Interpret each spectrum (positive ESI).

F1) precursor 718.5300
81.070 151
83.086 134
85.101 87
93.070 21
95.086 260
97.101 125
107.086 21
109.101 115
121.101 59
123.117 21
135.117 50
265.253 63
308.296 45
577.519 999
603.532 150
By mass alone: 135.117 C10H15+, 121.101 C9H13+, 109.101 C8H13+, 97.101 C7H13+, 95.086 C7H11+, 85.101 C6H13+, 83.086 C6H11+, 81.070 C6H9+. Tentative formulas, best first: C42H72NO8+ (96% of fragment height). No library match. It comes off at 20.2 min.

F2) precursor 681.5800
75.073 26
83.086 27
97.076 41 C5H9N2+
100.112 206 C6H14N+
115.087 999 C5H11N2O+
116.071 114 C5H10NO2+
117.138 29
119.011 27
141.066 37
349.286 107 C21H37N2O2+
350.269 32
364.358 38
367.296 44 C21H39N2O3+
368.283 32
381.384 296 C24H49N2O+
385.307 233 C21H41N2O4+
645.629 255
681.578 401 C40H77N2O6+ precursor
Best ion formula, uncertain: C40H77N2O6+. This scan alone may not settle the call. It comes off at 20.3 min.
Chance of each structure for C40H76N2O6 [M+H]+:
  CCCCCCCCCCCCCC(CC(=O)NC(CCCN)C(=O)O)OC(=O)CC(O)CCCCCCCC1CC1CCCCCC, p=0.22
  CCCCCCCCCCCCCC(CC(=O)NC(CCCN)C(=O)O)OC(=O)C(O)CCCCCCCCC1CC1CCCCCC, p=0.12
  none of these, p=0.66

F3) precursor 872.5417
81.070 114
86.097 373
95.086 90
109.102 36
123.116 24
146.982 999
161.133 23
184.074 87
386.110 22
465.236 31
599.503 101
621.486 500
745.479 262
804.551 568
By mass alone: 95.086 C7H11+, 86.097 C5H12N+, 81.070 C6H9+. No formula scored well. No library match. It comes off at 20.2 min.

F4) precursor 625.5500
97.101 21
115.087 999 C5H11N2O+
116.071 101 C5H10NO2+
237.222 60 C16H29O+
305.294 20
333.291 85 C21H37N2O+
351.301 340 C21H39N2O2+
352.285 70 C21H38NO3+
369.312 203 C21H41N2O3+
607.539 42 C37H71N2O4+
625.553 287 C37H73N2O5+ precursor
[M+H]+ of C37H72N2O5; a weak lead is CCCCCCCCCCCCCCCC(=O)OC(CCCCCCCCCCCCC)CC(=O)NC(CCCN)C(=O)O or something close to it. Class: Carboxylic acids and derivatives. It comes off at 20.2 min.
Chance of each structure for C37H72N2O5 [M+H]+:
  CCCCCCCCCCCCCCCC(=O)OC(CCCCCCCCCCCCC)CC(=O)NC(CCCN)C(=O)O, p=0.42
  CCCCCCCCCCCCCCCC(=O)OC(CCCCCCCC)CCCCCCC(=O)NC(CCCN)C(=O)O, p=0.04
  none of these, p=0.54

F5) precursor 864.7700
81.070 460 C6H9+
83.086 211 C6H11+
85.101 66 C6H13+
95.086 547 C7H11+
97.101 193 C7H13+
109.101 406 C8H13+
121.101 127 C9H13+
123.117 166 C9H15+
135.117 158 C10H15+
137.133 57 C10H17+
146.981 61
217.195 76 C16H25+
339.290 59 C21H39O3+
565.481 341 C35H65O5+
573.487 77
575.504 138 C37H67O4+
577.519 923 C37H69O4+
591.501 999 C37H67O5+
Best ion formula, uncertain: C53H102NO7+. It comes off at 20.4 min.

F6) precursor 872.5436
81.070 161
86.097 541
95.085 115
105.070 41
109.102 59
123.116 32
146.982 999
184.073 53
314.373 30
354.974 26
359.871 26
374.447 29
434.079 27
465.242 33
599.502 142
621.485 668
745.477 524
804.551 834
By mass alone: 109.102 C8H13+, 95.085 C7H11+, 86.097 C5H12N+, 81.070 C6H9+. No formula scored well. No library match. It comes off at 20.3 min.

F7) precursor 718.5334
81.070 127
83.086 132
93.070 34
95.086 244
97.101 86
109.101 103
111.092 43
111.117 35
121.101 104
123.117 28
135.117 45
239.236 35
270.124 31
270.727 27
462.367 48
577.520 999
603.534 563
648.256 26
By mass alone: 121.101 C9H13+, 109.101 C8H13+, 97.101 C7H13+, 95.086 C7H11+, 83.086 C6H11+, 81.070 C6H9+. No formula scored well. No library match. It comes off at 20.5 min.

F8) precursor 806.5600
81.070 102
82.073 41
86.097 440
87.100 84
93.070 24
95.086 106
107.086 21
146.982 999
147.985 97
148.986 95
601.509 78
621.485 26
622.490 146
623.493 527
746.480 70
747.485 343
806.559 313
Likely the lipid PC 36:4 (C44H80NO8P, [M+Na]+). The selected precursor is its M+2 isotope peak. It comes off at 20.4 min.

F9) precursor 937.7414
81.070 85 C6H9+
95.086 93 C7H11+
159.935 65
337.235 290 C18H34NaO4+
408.794 71
486.715 67
590.505 60 C39H67NaO2+•
604.114 69
655.483 236
849.661 127 C52H90NaO7+
937.745 999 C57H102NaO8+ precursor
Best ion formula, uncertain: C57H102NaO8+. This scan alone may not settle the call. It comes off at 20.4 min.

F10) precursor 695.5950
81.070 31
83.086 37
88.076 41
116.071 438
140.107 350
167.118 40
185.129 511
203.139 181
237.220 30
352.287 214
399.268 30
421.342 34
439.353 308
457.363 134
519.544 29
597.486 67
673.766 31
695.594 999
By mass alone: 116.071 C5H10NO2+, 88.076 C4H10NO+, 83.086 C6H11+, 81.070 C6H9+. Tentative formulas, best first: C41H79N2O6+ (91% of fragment height). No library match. It comes off at 20.2 min.

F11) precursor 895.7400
79.054 66 C6H7+
81.070 255 C6H9+
83.086 34 C6H11+
93.070 52 C7H9+
95.086 202 C7H11+
105.070 37 C8H9+
107.085 35 C8H11+
109.101 131 C8H13+
121.101 130 C9H13+
135.117 54 C10H15+
293.209 178 C16H30NaO3+
319.225 63 C18H32NaO3+
598.494 39
599.504 110
600.507 117
613.484 166
639.498 99 C39H68NaO5+
895.735 999 C55H100NaO7+ precursor
Best ion formula, uncertain: C55H100NaO7+. It comes off at 20.4 min.

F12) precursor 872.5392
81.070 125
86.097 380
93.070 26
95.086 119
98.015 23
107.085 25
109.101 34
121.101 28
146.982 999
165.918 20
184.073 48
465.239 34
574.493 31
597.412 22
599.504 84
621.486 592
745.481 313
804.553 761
By mass alone: 95.086 C7H11+, 86.097 C5H12N+, 81.070 C6H9+. No formula scored well. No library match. It comes off at 20.2 min.

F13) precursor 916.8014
79.054 182 C6H7+
81.070 677 C6H9+
83.086 284 C6H11+
93.070 259 C7H9+
95.086 899 C7H11+
97.101 234 C7H13+
107.086 213 C8H11+
109.101 347 C8H13+
121.101 543 C9H13+
123.117 196 C9H15+
135.117 411 C10H15+
147.117 183 C11H15+
149.133 180 C11H17+
261.221 178 C18H29O+
599.501 437 C39H67O4+
601.523 471 C39H69O4+
603.535 999 C39H71O4+
617.512 765 C39H69O5+
Best ion formula, uncertain: C57H106NO7+. It comes off at 20.4 min.

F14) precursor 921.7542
81.070 110 C6H9+
83.086 27 C6H11+
91.909 34
93.070 28 C7H9+
95.086 111 C7H11+
107.085 35 C8H11+
121.102 32
123.116 39 C9H15+
135.118 28 C10H15+
148.108 23
319.224 126 C18H32NaO3+
323.253 37
639.494 156 C39H68NaO5+
641.517 59 C41H69O5+
921.751 999 C57H102NaO7+ precursor
Best ion formula, uncertain: C57H102NaO7+. It comes off at 20.4 min.

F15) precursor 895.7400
79.054 58 C6H7+
81.070 180 C6H9+
83.086 56 C6H11+
93.070 70 C7H9+
95.086 172 C7H11+
97.101 61 C7H13+
107.086 32 C8H11+
109.101 88 C8H13+
121.101 92 C9H13+
135.117 31 C10H15+
149.133 32 C11H17+
293.209 154 C16H30NaO3+
319.225 107 C18H32NaO3+
598.491 33 C37H67NaO4+•
599.505 62
600.508 124
613.483 166
895.735 999 C55H100NaO7+ precursor
Best ion formula, uncertain: C55H100NaO7+. It comes off at 20.4 min.

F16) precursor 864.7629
81.070 415 C6H9+
83.086 194 C6H11+
95.086 626 C7H11+
97.101 169 C7H13+
109.101 404 C8H13+
111.117 60 C8H15+
121.101 185 C9H13+
123.117 165 C9H15+
135.117 155 C10H15+
207.211 61 C15H27+
217.196 121 C16H25+
235.206 64 C16H27O+
339.290 64 C21H39O3+
565.483 426 C35H65O5+
573.486 121
575.503 65 C37H67O4+
577.519 981 C37H69O4+
591.498 999 C37H67O5+
Best ion formula, uncertain: C53H102NO7+. It comes off at 20.4 min.

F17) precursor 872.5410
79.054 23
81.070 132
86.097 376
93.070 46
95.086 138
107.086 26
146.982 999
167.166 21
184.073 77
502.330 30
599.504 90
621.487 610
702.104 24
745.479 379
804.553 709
By mass alone: 95.086 C7H11+, 86.097 C5H12N+, 81.070 C6H9+. No formula scored well. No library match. It comes off at 20.3 min.

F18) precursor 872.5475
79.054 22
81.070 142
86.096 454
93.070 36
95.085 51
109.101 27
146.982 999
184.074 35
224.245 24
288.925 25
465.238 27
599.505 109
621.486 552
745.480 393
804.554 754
By mass alone: 95.085 C7H11+, 86.096 C5H12N+, 81.070 C6H9+. No formula scored well. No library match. It comes off at 20.3 min.

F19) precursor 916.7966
79.055 242 C6H7+
81.070 811 C6H9+
83.086 282 C6H11+
93.070 301 C7H9+
95.086 709 C7H11+
97.101 262 C7H13+
107.086 197 C8H11+
109.101 389 C8H13+
121.101 451 C9H13+
123.117 146 C9H15+
135.117 270 C10H15+
147.117 163 C11H15+
261.223 172 C18H29O+
265.251 153 C18H33O+
599.505 507 C39H67O4+
601.518 577 C39H69O4+
603.535 999 C39H71O4+
617.513 799 C39H69O5+
Best ion formula, uncertain: C57H106NO7+. It comes off at 20.4 min.

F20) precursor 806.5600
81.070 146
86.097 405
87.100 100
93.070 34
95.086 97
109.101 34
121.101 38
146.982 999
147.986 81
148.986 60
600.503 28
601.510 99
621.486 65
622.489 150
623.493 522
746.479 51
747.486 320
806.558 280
Precursor loses C3H9N to 747.486. By mass alone: 95.086 C7H11+, 86.097 C5H12N+, 81.070 C6H9+. No formula scored well. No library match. It comes off at 20.3 min.

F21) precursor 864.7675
79.055 61 C6H7+
81.070 480 C6H9+
83.086 246 C6H11+
93.070 68 C7H9+
95.086 560 C7H11+
97.101 191 C7H13+
109.101 375 C8H13+
121.101 143 C9H13+
123.117 178 C9H15+
135.117 106 C10H15+
137.132 111 C10H17+
217.196 105 C16H25+
235.206 63 C16H27O+
565.481 482 C35H65O5+
573.490 141
575.502 113 C37H67O4+
577.519 927 C37H69O4+
591.498 999 C37H67O5+
Best ion formula, uncertain: C53H102NO7+. It comes off at 20.4 min.

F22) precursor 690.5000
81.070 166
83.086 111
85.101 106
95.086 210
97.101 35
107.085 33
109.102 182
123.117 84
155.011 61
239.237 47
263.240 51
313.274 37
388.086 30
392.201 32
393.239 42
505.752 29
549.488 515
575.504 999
By mass alone: 123.117 C9H15+, 109.102 C8H13+, 95.086 C7H11+, 85.101 C6H13+, 83.086 C6H11+, 81.070 C6H9+. No formula scored well. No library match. It comes off at 20.3 min.

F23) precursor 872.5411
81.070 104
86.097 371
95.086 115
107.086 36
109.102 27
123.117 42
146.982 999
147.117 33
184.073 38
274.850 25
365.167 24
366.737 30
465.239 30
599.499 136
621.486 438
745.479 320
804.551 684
By mass alone: 95.086 C7H11+, 86.097 C5H12N+, 81.070 C6H9+. No formula scored well. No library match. It comes off at 20.4 min.

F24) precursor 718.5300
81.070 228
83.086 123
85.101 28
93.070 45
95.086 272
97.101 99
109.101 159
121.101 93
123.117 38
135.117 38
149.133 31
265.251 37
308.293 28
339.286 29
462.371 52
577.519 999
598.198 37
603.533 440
By mass alone: 121.101 C9H13+, 109.101 C8H13+, 97.101 C7H13+, 95.086 C7H11+, 83.086 C6H11+, 81.070 C6H9+. Tentative formulas, best first: C42H72NO8+ (92% of fragment height). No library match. It comes off at 20.4 min.

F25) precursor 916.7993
79.054 206 C6H7+
81.070 746 C6H9+
83.086 282 C6H11+
93.070 258 C7H9+
95.086 720 C7H11+
97.101 221 C7H13+
107.086 249 C8H11+
109.101 344 C8H13+
121.101 417 C9H13+
123.117 230 C9H15+
135.117 267 C10H15+
261.222 183 C18H29O+
265.252 101 C18H33O+
279.230 102 C18H31O2+
599.503 521 C39H67O4+
601.519 570 C39H69O4+
603.535 999 C39H71O4+
617.513 779 C39H69O5+
Best ion formula, uncertain: C57H106NO7+. It comes off at 20.4 min.

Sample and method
Sample origin: Serratia plymuthica
Mass spectrometer: Q-Exactive
Preparation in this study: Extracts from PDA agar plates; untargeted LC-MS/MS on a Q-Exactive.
Treatment: monoculture
Medium: PDA agar
Study: Fusarium - Serratia Interaction
Keywords: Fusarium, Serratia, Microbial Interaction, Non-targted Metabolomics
